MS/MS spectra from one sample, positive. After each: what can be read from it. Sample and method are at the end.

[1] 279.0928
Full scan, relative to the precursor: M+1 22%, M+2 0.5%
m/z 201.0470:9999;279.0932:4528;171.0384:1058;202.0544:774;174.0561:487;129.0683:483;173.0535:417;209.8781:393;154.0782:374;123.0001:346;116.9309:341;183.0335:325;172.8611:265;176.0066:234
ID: Mass differences fit C6H6 to 201.0470. [M+H]+ of C18H15OP; best candidate, uncertain: Triphenylphosphine oxide, O=P(c1ccccc1)(c1ccccc1)c1ccccc1. This scan alone may not settle the call. Retention time: 1.9 min. CE 15.
Ranked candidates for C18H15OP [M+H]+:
Triphenylphosphine oxide, O=P(c1ccccc1)(c1ccccc1)c1ccccc1: 58%
2-diphenylphosphanylphenol, Oc1ccccc1P(c1ccccc1)c1ccccc1: 4%
other: 38%

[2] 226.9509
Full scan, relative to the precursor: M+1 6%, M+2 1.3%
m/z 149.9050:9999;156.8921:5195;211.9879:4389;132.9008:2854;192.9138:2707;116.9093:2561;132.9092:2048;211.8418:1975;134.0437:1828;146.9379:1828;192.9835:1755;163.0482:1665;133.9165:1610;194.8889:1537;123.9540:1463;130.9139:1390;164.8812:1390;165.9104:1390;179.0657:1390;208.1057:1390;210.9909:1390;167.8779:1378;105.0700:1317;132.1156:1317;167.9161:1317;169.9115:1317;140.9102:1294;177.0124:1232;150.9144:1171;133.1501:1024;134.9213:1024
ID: Mass differences fit C3H9N to 167.8779. No confident formula. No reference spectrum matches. Retention time: 2.1 min. CE 15.

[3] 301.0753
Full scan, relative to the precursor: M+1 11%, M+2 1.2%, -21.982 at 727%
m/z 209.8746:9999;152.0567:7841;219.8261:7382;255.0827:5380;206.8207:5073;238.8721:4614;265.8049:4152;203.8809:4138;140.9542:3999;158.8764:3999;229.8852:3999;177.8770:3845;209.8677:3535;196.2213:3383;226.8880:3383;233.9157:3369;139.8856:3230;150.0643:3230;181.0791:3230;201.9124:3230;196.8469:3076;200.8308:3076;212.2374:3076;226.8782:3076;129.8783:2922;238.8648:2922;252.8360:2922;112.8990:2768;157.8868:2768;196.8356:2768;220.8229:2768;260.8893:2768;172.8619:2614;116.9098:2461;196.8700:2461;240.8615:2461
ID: Best ion formula, uncertain: C18H15NaOP+. This ion alone may not settle the call. Much of the strong signal is not assigned to this ion. Retention time: 2.2 min. CE 15.

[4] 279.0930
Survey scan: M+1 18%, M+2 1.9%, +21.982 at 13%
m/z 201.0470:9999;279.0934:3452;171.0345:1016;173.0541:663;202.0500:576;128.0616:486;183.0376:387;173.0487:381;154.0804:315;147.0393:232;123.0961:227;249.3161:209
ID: Mass differences fit C6H6 to 201.0470. [M+H]+ of C18H15OP; best candidate, uncertain: Triphenylphosphine oxide, O=P(c1ccccc1)(c1ccccc1)c1ccccc1. Likely class: Benzene and substituted derivatives. This scan alone may not settle the call. Retention time: 2.2 min. CE 15.
Ranked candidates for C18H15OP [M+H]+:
Triphenylphosphine oxide, O=P(c1ccccc1)(c1ccccc1)c1ccccc1: 58%
2-diphenylphosphanylphenol, Oc1ccccc1P(c1ccccc1)c1ccccc1: 4%
4-diphenylphosphanylphenol, Oc1ccc(P(c2ccccc2)c2ccccc2)cc1: 3%
other: 35%

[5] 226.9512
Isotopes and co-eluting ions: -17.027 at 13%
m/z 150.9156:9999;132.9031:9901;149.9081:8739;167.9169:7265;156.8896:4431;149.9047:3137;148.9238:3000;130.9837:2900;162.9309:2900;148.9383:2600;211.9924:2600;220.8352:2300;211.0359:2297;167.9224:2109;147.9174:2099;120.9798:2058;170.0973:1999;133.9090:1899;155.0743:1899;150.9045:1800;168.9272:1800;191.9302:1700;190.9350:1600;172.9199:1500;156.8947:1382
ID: Mass differences fit 3 H2O to 172.9199. No confident formula. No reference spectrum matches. Retention time: 2.4 min. CE 15.

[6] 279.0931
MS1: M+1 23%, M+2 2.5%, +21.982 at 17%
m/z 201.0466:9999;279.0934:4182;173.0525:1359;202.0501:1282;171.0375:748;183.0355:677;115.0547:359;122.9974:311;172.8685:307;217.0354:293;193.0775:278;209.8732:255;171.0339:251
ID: Mass differences fit C6H6 to 201.0466. Likely Triphenylphosphine oxide, O=P(c1ccccc1)(c1ccccc1)c1ccccc1 (C18H15OP, [M+H]+). Likely class: Benzene and substituted derivatives. This scan alone may not settle the call. Retention time: 2.6 min. CE 15.
Ranked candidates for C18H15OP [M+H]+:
Triphenylphosphine oxide, O=P(c1ccccc1)(c1ccccc1)c1ccccc1: 75%
other: 25%

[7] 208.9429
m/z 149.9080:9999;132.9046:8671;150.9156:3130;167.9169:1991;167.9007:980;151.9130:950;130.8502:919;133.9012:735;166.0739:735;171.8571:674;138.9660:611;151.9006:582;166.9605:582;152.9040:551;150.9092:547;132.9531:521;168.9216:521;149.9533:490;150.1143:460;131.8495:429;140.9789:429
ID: Likely inorganic or metal-containing ion. The spectrum may be mixed. Retention time: 2.7 min. CE 15.

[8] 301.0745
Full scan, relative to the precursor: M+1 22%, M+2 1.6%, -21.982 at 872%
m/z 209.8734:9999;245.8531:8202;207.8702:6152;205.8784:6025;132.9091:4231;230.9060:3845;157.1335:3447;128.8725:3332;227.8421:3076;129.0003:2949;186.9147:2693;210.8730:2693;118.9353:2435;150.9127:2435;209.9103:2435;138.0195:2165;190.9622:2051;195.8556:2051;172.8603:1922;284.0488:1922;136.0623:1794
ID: The ion is C18H15NaOP+. This ion alone may not settle the call. Much of the strong signal is not assigned to this ion. Retention time: 2.7 min. CE 15.

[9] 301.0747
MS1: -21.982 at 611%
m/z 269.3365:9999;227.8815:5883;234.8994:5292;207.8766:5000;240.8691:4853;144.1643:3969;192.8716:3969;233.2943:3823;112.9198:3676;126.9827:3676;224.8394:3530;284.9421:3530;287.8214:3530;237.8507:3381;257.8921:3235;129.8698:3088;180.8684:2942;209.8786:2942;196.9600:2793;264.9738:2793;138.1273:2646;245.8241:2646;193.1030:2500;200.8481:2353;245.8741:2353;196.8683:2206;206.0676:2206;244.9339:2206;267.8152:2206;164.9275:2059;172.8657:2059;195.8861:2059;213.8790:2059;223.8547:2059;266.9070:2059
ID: Best ion formula, uncertain: C18H15NaOP+. This ion alone may not settle the call. Much of the strong signal is not assigned to this ion. Retention time: 3.1 min. CE 15.

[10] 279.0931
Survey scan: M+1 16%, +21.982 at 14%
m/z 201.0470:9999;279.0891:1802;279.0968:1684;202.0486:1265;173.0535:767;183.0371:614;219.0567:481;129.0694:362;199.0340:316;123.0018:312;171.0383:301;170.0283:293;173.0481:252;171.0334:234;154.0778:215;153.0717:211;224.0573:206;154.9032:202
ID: Mass differences fit C6H6 to 201.0470. [M+H]+ of C18H15OP; best candidate, uncertain: Triphenylphosphine oxide, O=P(c1ccccc1)(c1ccccc1)c1ccccc1. Likely class: Benzene and substituted derivatives. This scan alone may not settle the call. Retention time: 3.2 min. CE 15.
Ranked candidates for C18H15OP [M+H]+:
Triphenylphosphine oxide, O=P(c1ccccc1)(c1ccccc1)c1ccccc1: 70%
other: 30%

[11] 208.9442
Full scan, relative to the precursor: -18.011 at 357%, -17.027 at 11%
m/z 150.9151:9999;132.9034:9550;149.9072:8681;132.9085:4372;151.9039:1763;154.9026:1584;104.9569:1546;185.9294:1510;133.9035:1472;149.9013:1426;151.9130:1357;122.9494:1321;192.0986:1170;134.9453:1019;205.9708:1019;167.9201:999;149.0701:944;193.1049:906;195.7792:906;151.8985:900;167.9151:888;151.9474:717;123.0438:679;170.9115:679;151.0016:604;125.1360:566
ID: Likely inorganic or metal-containing ion. This scan alone may not settle the call. Retention time: 3.2 min. CE 15.

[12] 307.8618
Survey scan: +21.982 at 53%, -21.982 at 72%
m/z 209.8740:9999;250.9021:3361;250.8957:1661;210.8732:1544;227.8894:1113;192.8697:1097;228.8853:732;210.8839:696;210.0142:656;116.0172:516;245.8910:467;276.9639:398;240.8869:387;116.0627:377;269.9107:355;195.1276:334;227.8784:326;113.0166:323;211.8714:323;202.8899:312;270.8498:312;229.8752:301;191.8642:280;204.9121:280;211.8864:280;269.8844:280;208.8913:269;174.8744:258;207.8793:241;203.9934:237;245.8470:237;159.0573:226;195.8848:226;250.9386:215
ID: Likely inorganic or metal-containing ion. This scan alone may not settle the call. Retention time: 3.4 min. CE 15.

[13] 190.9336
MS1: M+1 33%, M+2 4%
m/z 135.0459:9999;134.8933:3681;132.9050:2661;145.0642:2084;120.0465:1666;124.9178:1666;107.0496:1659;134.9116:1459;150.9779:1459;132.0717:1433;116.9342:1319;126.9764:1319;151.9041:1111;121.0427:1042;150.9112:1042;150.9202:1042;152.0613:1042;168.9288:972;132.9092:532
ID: Mass differences fit C2H2O3 to 116.9342. No confident formula. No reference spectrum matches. Retention time: 3.5 min. CE 15.

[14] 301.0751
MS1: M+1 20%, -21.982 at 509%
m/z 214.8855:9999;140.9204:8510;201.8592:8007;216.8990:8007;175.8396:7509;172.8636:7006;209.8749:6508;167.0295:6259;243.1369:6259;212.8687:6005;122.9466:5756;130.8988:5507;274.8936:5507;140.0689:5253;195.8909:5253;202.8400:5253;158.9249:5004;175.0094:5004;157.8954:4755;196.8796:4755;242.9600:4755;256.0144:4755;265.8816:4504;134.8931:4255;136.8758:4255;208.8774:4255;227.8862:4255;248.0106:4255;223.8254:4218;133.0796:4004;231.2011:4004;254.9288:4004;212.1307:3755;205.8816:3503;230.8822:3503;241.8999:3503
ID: The ion is C18H15NaOP+. This ion alone may not settle the call. Much of the strong signal is not assigned to this ion. Retention time: 3.7 min. CE 15.

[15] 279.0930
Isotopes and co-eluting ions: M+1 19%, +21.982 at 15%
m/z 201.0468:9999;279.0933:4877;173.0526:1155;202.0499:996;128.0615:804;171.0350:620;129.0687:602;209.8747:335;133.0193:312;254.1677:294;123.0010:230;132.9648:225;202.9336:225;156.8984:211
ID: Mass differences fit C6H6 to 201.0468. [M+H]+ of C18H15OP; best candidate, uncertain: Triphenylphosphine oxide, O=P(c1ccccc1)(c1ccccc1)c1ccccc1. This scan alone may not settle the call. Retention time: 3.8 min. CE 15.
Ranked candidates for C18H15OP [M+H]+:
Triphenylphosphine oxide, O=P(c1ccccc1)(c1ccccc1)c1ccccc1: 54%
other: 46%

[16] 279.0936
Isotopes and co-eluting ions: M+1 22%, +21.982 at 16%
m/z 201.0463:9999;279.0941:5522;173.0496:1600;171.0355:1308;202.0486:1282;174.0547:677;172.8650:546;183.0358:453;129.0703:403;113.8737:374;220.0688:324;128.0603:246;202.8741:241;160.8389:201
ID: Likely formula C18H15OP ([M+H]+, ion C18H16OP+). Likely class: Benzene and substituted derivatives. This scan alone may not settle the call. Retention time: 4.1 min. CE 15.
Ranked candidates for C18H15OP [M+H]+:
Triphenylphosphine oxide, O=P(c1ccccc1)(c1ccccc1)c1ccccc1: 10%
other: 90%

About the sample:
Instrument: Waters SYNAPT G2-S
